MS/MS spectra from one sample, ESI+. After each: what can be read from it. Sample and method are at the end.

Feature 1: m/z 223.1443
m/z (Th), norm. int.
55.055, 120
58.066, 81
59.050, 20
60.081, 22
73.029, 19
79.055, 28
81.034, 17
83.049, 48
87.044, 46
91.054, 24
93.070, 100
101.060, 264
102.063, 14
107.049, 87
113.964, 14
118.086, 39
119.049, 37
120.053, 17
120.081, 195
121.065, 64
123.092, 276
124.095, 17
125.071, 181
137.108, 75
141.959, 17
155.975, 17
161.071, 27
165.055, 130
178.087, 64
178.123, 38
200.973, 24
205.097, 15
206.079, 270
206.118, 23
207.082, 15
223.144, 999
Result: Best ion formula, uncertain: C12H19N2O2+. (p = 0.87). It comes off at 0.7 min.
Assigned peaks: 55.055 C4H7+ (C8H12N2O2 lost) | 58.066 C3H8N+ (C9H11NO2 lost) | 59.050 C3H7O+ (C9H12N2O lost) | 60.081 C3H10N+ (C9H9NO2 lost) | 73.029 C3H5O2+ (C9H14N2 lost) | 79.055 C6H7+ (C6H12N2O2 lost) | 81.034 C5H5O+ (C7H14N2O lost) | 83.049 C5H7O+ (C7H12N2O lost) | 87.044 C4H7O2+ (C8H12N2 lost) | 91.054 C7H7+ (C5H12N2O2 lost) | 93.070 C7H9+ (C5H10N2O2 lost) | 101.060 C5H9O2+ (C7H10N2 lost) | 107.049 C7H7O+ (C5H12N2O lost) | 118.086 C5H12NO2+ (C7H7N lost) | 119.049 C8H7O+ (C4H12N2O lost) | 120.081 C8H10N+ (C4H9NO2 lost) | 121.065 C8H9O+ (C4H10N2O lost) | 123.092 C7H11N2+ (C5H8O2 lost) | 125.071 C6H9N2O+ (C6H10O lost) | 137.108 C8H13N2+ (C4H6O2 lost) | 161.071 C9H9N2O+ (C3H10O lost) | 178.087 C10H12NO2+ (C2H7N lost) | 178.123 C11H16NO+ (CH3NO lost) | 206.118 C12H16NO2+ (NH3 lost) | 223.144 precursor

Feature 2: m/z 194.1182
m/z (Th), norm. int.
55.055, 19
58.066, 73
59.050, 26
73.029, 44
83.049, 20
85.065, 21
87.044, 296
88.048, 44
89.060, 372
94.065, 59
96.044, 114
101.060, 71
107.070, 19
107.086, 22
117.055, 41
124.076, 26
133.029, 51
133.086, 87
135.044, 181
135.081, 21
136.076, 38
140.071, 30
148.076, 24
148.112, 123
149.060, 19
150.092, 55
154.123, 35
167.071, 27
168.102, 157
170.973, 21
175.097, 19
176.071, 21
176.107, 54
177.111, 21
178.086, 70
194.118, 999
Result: Best ion formula, uncertain: C11H16NO2+. (p = 0.84). It comes off at 0.7 min.
Assigned peaks: 55.055 C4H7+ (C7H9NO2 lost) | 58.066 C3H8N+ (C8H8O2 lost) | 59.050 C3H7O+ (C8H9NO lost) | 73.029 C3H5O2+ (C8H11N lost) | 83.049 C5H7O+ (C6H9NO lost) | 85.065 C5H9O+ (C6H7NO lost) | 87.044 C4H7O2+ (C7H9N lost) | 94.065 C6H8N+ (C5H8O2 lost) | 96.044 C5H6NO+ (C6H10O lost) | 101.060 C5H9O2+ (C6H7N lost) | 107.086 C8H11+ (C3H5NO2 lost) | 124.076 C7H10NO+ (C4H6O lost) | 135.044 C8H7O2+ (C3H9N lost) | 135.081 C9H11O+ (C2H5NO lost) | 136.076 C8H10NO+ (C3H6O lost) | 140.071 C7H10NO2+ (C4H6 lost) | 148.076 C9H10NO+ (C2H6O lost) | 148.112 C10H14N+ (CH2O2 lost) | 149.060 C9H9O2+ (C2H7N lost) | 150.092 C9H12NO+ (C2H4O lost) | 168.102 C9H14NO2+ (C2H2 lost) | 176.107 C11H14NO+ (H2O lost) | 178.086 C10H12NO2+ (CH4 lost) | 194.118 precursor

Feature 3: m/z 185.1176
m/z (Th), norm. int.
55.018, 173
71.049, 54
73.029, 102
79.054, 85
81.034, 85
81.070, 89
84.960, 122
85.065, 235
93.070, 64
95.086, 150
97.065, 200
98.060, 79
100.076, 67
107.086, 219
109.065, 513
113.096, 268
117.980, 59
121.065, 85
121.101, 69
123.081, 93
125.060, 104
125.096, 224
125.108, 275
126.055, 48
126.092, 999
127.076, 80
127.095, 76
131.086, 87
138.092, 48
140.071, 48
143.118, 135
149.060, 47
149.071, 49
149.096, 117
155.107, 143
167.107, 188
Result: Likely formula C10H16O3 ([M+H]+, ion C10H17O3+). (p = 0.77). It comes off at 0.8 min.
Assigned peaks: 55.018 C3H3O+ (C7H14O2 lost) | 71.049 C4H7O+ (C6H10O2 lost) | 73.029 C3H5O2+ (C7H12O lost) | 79.054 C6H7+ (C4H10O3 lost) | 81.034 C5H5O+ (C5H12O2 lost) | 81.070 C6H9+ (C4H8O3 lost) | 85.065 C5H9O+ (C5H8O2 lost) | 93.070 C7H9+ (C3H8O3 lost) | 95.086 C7H11+ (C3H6O3 lost) | 97.065 C6H9O+ (C4H8O2 lost) | 107.086 C8H11+ (C2H6O3 lost) | 109.065 C7H9O+ (C3H8O2 lost) | 113.096 C7H13O+ (C3H4O2 lost) | 121.065 C8H9O+ (C2H8O2 lost) | 121.101 C9H13+ (CH2O2 + H2O lost) | 123.081 C8H11O+ (C2H6O2 lost) | 125.060 C7H9O2+ (C3H8O lost) | 125.096 C8H13O+ (C2H4O2 lost) | 127.076 C7H11O2+ (C3H6O lost) | 131.086 C10H11+ (3 H2O lost) | 149.096 C10H13O+ (2 H2O lost) | 155.107 C9H15O2+ (CH2O lost) | 167.107 C10H15O2+ (H2O lost)

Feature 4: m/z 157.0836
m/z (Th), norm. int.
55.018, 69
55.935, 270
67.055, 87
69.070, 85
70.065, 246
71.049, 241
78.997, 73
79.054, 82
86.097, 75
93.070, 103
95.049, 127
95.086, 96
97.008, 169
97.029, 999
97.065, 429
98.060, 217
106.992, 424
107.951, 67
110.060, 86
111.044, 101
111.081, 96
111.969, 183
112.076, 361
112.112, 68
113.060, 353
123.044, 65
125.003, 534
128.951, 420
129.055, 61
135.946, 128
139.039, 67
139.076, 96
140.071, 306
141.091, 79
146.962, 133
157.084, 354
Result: Low-mass fragments fit 113.060 C6H9O2+, 112.076 C6H10NO+, 111.044 C6H7O2+, 110.060 C6H8NO+, 98.060 C5H8NO+, 97.029 C5H5O2+. Formula: undetermined. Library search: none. It comes off at 0.7 min.

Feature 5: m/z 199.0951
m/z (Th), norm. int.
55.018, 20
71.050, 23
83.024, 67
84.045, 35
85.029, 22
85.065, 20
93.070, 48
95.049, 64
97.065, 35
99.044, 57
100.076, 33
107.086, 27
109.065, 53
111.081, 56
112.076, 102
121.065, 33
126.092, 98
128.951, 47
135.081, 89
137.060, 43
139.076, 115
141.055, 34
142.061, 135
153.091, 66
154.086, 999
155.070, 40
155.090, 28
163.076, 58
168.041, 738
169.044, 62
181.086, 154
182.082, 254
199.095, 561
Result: Low-mass fragments fit 154.086 C8H12NO2+, 142.061 C5H8N3O2+, 139.076 C8H11O2+, 135.081 C9H11O+, 126.092 C7H12NO+, 111.081 C7H11O+, 109.065 C7H9O+, 99.044 C5H7O2+, 95.049 C6H7O+. Formula: undetermined. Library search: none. It comes off at 0.7 min.

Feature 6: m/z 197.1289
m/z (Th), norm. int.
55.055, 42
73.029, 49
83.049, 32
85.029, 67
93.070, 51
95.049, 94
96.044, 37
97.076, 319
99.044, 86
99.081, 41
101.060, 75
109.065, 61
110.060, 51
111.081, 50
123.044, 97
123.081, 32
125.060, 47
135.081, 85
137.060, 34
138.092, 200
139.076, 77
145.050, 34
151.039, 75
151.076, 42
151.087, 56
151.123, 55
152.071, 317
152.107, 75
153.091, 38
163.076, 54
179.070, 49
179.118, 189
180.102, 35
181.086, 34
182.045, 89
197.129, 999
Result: Best ion formula, uncertain: C10H17N2O2+. A better scan would help confirm this. (p = 0.84). It comes off at 0.8 min.
Assigned peaks: 55.055 C4H7+ (C6H10N2O2 lost) | 73.029 C3H5O2+ (C7H12N2 lost) | 83.049 C5H7O+ (C5H10N2O lost) | 85.029 C4H5O2+ (C6H12N2 lost) | 93.070 C7H9+ (C3H8N2O2 lost) | 95.049 C6H7O+ (C4H10N2O lost) | 96.044 C5H6NO+ (C5H11NO lost) | 97.076 C5H9N2+ (C5H8O2 lost) | 99.044 C5H7O2+ (C5H10N2 lost) | 101.060 C5H9O2+ (C5H8N2 lost) | 109.065 C7H9O+ (C3H8N2O lost) | 110.060 C6H8NO+ (C4H9NO lost) | 111.081 C7H11O+ (C3H6N2O lost) | 123.044 C7H7O2+ (C3H10N2 lost) | 123.081 C8H11O+ (C2H6N2O lost) | 125.060 C7H9O2+ (C3H8N2 lost) | 135.081 C9H11O+ (CH6N2O lost) | 137.060 C8H9O2+ (C2H8N2 lost) | 138.092 C8H12NO+ (C2H5NO lost) | 139.076 C8H11O2+ (C2H6N2 lost) | 151.076 C9H11O2+ (CH6N2 lost) | 151.087 C8H11N2O+ (C2H6O lost) | 151.123 C9H15N2+ (CH2O2 lost) | 152.071 C8H10NO2+ (C2H7N lost) | 152.107 C9H14NO+ (CH3NO lost) | 153.091 C9H13O2+ (CH4N2 lost) | 179.118 C10H15N2O+ (H2O lost) | 180.102 C10H14NO2+ (NH3 lost) | 197.129 precursor

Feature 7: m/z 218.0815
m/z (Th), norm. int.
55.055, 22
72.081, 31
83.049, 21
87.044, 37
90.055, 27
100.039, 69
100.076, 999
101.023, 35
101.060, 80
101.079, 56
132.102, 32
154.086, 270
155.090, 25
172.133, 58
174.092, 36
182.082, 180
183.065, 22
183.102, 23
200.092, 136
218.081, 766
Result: Best ion formula, uncertain: C12H12NO3+. This ion alone may not settle the call. It comes off at 0.7 min.

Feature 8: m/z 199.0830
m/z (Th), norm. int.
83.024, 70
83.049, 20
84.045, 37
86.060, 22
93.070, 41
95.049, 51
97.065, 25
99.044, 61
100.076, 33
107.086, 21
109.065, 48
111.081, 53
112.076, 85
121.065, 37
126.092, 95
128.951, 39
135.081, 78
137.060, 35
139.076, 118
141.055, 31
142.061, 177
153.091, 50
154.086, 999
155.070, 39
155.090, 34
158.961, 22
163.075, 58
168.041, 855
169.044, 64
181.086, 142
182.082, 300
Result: Best ion formula, uncertain: C7H11N4O3+. This ion alone may not settle the call. Much of the strong signal is not assigned to this ion. It comes off at 0.7 min.

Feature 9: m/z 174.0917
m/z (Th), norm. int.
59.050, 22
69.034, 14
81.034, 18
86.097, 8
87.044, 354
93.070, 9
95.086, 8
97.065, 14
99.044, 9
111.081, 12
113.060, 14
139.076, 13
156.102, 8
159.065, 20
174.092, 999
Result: Ion formula C11H12NO+; adduct and structure open. A better scan would help confirm this. It comes off at 0.7 min.

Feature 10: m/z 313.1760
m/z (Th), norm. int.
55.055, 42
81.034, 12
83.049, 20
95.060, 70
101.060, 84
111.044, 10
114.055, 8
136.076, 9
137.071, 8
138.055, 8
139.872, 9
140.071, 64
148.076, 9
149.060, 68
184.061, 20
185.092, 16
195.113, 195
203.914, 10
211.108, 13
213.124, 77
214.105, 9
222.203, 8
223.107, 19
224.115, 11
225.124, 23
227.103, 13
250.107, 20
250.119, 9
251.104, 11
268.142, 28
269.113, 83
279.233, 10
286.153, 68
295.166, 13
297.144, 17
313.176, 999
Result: Best ion formula, uncertain: C15H25N2O5+. A better scan would help confirm this. (p = 0.70). It comes off at 0.8 min.
Assigned peaks: 55.055 C4H7+ | 81.034 C5H5O+ | 83.049 C5H7O+ | 95.060 C5H7N2+ | 101.060 C5H9O2+ | 111.044 C6H7O2+ | 114.055 C5H8NO2+ (C10H17NO3 lost) | 136.076 C8H10NO+ (C7H15NO4 lost) | 138.055 C7H8NO2+ (C8H17NO3 lost) | 140.071 C7H10NO2+ (C8H15NO3 lost) | 148.076 C9H10NO+ (C6H15NO4 lost) | 149.060 C9H9O2+ (C6H16N2O3 lost) | 184.061 C8H10NO4+ (C7H15NO lost) | 185.092 C8H13N2O3+ (C7H12O2 lost) | 195.113 C10H15N2O2+ (C5H10O3 lost) | 211.108 C10H15N2O3+ (C5H10O2 lost) | 213.124 C10H17N2O3+ (C5H8O2 lost) | 223.107 C11H15N2O3+ (C4H10O2 lost) | 225.124 C11H17N2O3+ (C4H8O2 lost) | 227.103 C10H15N2O4+ (C5H10O lost) | 250.107 C13H16NO4+ (C2H9NO lost) | 251.104 C12H15N2O4+ (C3H10O lost) | 268.142 C13H20N2O4+• | 269.113 C12H17N2O5+ (C3H8 lost) | 286.153 C13H22N2O5+• | 295.166 C15H23N2O4+ (H2O lost) | 297.144 C14H21N2O5+ (CH4 lost) | 313.176 precursor

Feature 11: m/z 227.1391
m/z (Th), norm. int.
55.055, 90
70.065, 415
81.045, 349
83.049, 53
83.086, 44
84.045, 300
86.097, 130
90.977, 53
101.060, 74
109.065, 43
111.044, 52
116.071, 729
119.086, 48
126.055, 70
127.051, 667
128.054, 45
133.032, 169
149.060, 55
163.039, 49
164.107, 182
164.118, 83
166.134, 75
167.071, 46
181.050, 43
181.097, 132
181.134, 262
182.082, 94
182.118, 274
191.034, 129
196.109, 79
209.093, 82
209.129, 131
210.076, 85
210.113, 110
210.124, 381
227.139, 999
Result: Likely formula C11H18N2O3 ([M+H]+, ion C11H19N2O3+). (p = 0.84). It comes off at 0.8 min.
Assigned peaks: 55.055 C4H7+ (C7H12N2O3 lost) | 70.065 C4H8N+ (C7H11NO3 lost) | 81.045 C4H5N2+ (C7H14O3 lost) | 83.086 C6H11+ (C5H8N2O3 lost) | 84.045 C4H6NO+ (C7H13NO2 lost) | 86.097 C5H12N+ (C6H7NO3 lost) | 101.060 C5H9O2+ (C6H10N2O lost) | 109.065 C7H9O+ (C4H10N2O2 lost) | 111.044 C6H7O2+ (C5H12N2O lost) | 116.071 C5H10NO2+ (C6H9NO lost) | 119.086 C9H11+ (C2H8N2O3 lost) | 126.055 C6H8NO2+ (C5H11NO lost) | 127.051 C5H7N2O2+ (C6H12O lost) | 149.060 C9H9O2+ (C2H10N2O lost) | 164.107 C10H14NO+ (CH5NO2 lost) | 167.071 C9H11O3+ (C2H8N2 lost) | 181.097 C9H13N2O2+ (C2H6O lost) | 181.134 C10H17N2O+ (CH2O2 lost) | 182.082 C9H12NO3+ (C2H7N lost) | 182.118 C10H16NO2+ (CH3NO lost) | 209.129 C11H17N2O2+ (H2O lost) | 210.113 C11H16NO3+ (NH3 lost) | 227.139 precursor

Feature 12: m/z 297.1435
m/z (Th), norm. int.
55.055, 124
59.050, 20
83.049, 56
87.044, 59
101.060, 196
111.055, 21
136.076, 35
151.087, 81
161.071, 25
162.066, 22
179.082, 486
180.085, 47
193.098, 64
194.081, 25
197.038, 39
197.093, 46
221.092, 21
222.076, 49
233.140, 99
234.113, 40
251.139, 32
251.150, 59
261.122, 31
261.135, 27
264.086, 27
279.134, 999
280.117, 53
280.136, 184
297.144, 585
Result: Neutral losses: H2O to 279.134. Low-mass fragments fit 151.087 C8H11N2O+, 101.060 C5H9O2+, 87.044 C4H7O2+, 83.049 C5H7O+, 55.055 C4H7+. Formula: undetermined. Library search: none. It comes off at 0.7 min.

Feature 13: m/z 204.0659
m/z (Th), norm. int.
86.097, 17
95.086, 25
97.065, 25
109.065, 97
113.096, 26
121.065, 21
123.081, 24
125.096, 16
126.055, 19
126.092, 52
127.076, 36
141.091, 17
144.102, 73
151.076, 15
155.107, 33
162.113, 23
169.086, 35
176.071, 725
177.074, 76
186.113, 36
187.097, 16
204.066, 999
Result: Best ion formula, uncertain: C11H10NO3+. This ion alone may not settle the call. (p = 0.75). It comes off at 0.8 min.
Assigned peaks: 176.071 C10H10NO2+ (CO lost) | 204.066 precursor

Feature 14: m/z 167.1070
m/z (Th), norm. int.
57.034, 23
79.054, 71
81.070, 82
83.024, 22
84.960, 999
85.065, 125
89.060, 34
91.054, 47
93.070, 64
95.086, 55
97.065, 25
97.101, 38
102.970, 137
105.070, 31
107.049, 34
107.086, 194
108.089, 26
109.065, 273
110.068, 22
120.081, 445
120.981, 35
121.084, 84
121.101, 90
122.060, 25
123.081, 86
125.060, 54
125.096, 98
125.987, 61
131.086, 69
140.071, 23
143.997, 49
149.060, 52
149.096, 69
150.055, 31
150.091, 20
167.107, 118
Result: Neutral losses: C2H4O2 to 107.086. Low-mass fragments fit 149.096 C10H13O+, 125.096 C8H13O+, 125.060 C7H9O2+, 123.081 C8H11O+, 121.101 C9H13+, 120.081 C8H10N+, 109.065 C7H9O+, 107.086 C8H11+, 95.086 C7H11+, 93.070 C7H9+, 85.065 C5H9O+, 81.070 C6H9+, 79.054 C6H7+. Formula: undetermined. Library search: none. It comes off at 0.8 min.

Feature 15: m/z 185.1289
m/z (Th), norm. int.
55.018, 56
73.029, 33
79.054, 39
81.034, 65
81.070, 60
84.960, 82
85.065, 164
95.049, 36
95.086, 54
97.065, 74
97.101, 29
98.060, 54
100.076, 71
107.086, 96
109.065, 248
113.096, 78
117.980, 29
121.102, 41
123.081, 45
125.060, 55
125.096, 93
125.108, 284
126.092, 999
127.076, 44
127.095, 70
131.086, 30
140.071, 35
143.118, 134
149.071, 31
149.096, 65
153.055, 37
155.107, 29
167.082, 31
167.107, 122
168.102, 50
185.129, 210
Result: Likely formula C9H16N2O2 ([M+H]+, ion C9H17N2O2+). (p = 0.89). It comes off at 0.8 min.
Possible structures for C9H16N2O2 [M+H]+ (probability): N-[3-(2-oxopyrrolidin-1-yl)propyl]acetamide, CC(=O)NCCCN1CCCC1=O: 0.27 | N-(4-acetamidobutyl)prop-2-enamide, C=CC(=O)NCCCCNC(C)=O (in silico): 0.04 | not listed: 0.69
Assigned peaks: 55.018 C3H3O+ (C6H14N2O lost) | 81.034 C5H5O+ (C4H12N2O lost) | 81.070 C6H9+ (C3H8N2O2 lost) | 85.065 C5H9O+ (C4H8N2O lost) | 95.086 C7H11+ (C2H6N2O2 lost) | 97.065 C6H9O+ (C3H8N2O lost) | 98.060 C5H8NO+ (C4H9NO lost) | 100.076 C5H10NO+ (C4H7NO lost) | 107.086 C8H11+ (CH6N2O2 lost) | 109.065 C7H9O+ (C2H8N2O lost) | 113.096 C7H13O+ (C2H4N2O lost) | 123.081 C8H11O+ (CH6N2O lost) | 125.060 C7H9O2+ (C2H8N2 lost) | 125.096 C8H13O+ (CH4N2O lost) | 125.108 C7H13N2+ (C2H4O2 lost) | 126.092 C7H12NO+ (C2H5NO lost) | 127.076 C7H11O2+ (C2H6N2 lost) | 143.118 C7H15N2O+ (C2H2O lost) | 168.102 C9H14NO2+ (NH3 lost) | 185.129 precursor

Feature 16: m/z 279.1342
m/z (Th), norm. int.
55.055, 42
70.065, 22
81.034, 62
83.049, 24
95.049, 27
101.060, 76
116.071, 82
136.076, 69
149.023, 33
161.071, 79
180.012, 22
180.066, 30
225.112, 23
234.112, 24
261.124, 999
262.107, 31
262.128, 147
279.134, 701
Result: Ion formula C14H19N2O4+; adduct and structure open. A better scan would help confirm this. (p = 0.98). It comes off at 0.8 min.
Assigned peaks: 55.055 C4H7+ | 81.034 C5H5O+ (C9H14N2O3 lost) | 101.060 C5H9O2+ (C9H10N2O2 lost) | 116.071 C5H10NO2+ (C9H9NO2 lost) | 136.076 C8H10NO+ (C6H9NO3 lost) | 161.071 C9H9N2O+ (C5H10O3 lost) | 261.124 C14H17N2O3+ (H2O lost) | 279.134 precursor

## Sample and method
Source: Homo sapiens
MS platform: Q Exactive
Study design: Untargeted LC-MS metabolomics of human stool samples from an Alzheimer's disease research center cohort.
Run details: material: stool
Data set: U19 Stanford ADRC Samples
Tags: metabolomics, stool samples
